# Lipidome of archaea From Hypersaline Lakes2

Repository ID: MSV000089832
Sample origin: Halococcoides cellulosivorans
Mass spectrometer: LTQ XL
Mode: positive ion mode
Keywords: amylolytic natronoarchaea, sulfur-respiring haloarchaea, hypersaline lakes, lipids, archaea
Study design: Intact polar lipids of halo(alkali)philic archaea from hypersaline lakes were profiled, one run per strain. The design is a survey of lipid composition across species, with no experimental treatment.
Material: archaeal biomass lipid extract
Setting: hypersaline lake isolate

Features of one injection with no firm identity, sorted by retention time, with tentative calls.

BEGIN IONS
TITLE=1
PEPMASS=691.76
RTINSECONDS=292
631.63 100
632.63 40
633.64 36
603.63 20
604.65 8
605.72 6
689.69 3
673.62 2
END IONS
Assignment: Likely inorganic or metal-containing ion.

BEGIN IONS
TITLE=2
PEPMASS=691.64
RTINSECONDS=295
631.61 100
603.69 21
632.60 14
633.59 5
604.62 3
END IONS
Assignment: Likely inorganic or metal-containing ion.

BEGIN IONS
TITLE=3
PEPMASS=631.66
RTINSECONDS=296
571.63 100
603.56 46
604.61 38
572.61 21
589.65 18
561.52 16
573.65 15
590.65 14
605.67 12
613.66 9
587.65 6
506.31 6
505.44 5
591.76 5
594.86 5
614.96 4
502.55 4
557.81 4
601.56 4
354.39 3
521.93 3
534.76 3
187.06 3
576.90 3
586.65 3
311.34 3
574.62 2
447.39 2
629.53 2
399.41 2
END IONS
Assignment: Likely inorganic or metal-containing ion.

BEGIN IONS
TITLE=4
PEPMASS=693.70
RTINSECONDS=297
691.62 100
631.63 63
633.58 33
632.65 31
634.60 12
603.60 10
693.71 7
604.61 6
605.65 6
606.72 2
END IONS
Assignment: Likely inorganic or metal-containing ion.

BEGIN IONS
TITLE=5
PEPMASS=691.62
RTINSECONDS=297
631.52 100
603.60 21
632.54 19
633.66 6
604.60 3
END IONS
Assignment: Likely inorganic or metal-containing ion.

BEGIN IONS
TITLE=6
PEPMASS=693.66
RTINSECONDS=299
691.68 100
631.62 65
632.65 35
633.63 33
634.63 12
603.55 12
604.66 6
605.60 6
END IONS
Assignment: Likely inorganic or metal-containing ion.

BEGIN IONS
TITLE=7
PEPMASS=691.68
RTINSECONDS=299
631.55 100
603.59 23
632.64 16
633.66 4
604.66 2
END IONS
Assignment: Likely inorganic or metal-containing ion.

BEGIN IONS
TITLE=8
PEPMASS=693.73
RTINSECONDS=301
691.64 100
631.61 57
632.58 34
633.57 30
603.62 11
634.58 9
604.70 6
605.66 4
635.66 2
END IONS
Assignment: Likely inorganic or metal-containing ion.

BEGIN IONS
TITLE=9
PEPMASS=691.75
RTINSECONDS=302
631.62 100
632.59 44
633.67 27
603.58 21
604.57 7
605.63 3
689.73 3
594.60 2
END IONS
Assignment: Likely inorganic or metal-containing ion.

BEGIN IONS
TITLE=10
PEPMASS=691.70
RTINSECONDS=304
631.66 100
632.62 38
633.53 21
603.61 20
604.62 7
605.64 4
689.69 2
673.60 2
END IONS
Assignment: Likely inorganic or metal-containing ion.

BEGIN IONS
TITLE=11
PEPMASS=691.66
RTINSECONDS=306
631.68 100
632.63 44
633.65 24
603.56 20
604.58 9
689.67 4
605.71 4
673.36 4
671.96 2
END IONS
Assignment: Likely inorganic or metal-containing ion.

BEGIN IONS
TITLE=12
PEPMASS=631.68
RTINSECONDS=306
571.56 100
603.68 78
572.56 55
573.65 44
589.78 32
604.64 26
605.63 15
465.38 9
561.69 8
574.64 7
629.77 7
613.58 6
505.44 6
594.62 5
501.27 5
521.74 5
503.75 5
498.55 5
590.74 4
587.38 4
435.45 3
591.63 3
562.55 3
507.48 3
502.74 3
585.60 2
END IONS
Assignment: Likely inorganic or metal-containing ion.

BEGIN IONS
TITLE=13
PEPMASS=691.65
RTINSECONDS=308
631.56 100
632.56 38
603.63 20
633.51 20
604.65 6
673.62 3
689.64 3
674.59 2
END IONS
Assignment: Likely inorganic or metal-containing ion.

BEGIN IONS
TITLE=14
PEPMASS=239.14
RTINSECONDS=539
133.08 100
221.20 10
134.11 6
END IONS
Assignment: [M+H]+ of C12H18N2O3, probably Secobarbital, C=CCC1(C(C)CCC)C(O)=NC(=O)N=C1O.

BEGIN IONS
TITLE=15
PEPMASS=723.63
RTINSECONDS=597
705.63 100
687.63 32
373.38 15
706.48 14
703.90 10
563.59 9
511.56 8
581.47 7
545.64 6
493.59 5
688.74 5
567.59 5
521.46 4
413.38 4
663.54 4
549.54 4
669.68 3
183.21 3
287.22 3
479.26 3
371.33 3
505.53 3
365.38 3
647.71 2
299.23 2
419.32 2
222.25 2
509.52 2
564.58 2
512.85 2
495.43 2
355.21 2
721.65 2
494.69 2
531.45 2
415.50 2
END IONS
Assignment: Best ion formula, uncertain: C48H83O4+.

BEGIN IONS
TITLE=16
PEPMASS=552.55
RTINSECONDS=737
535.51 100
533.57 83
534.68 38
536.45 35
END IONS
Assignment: Likely inorganic or metal-containing ion.
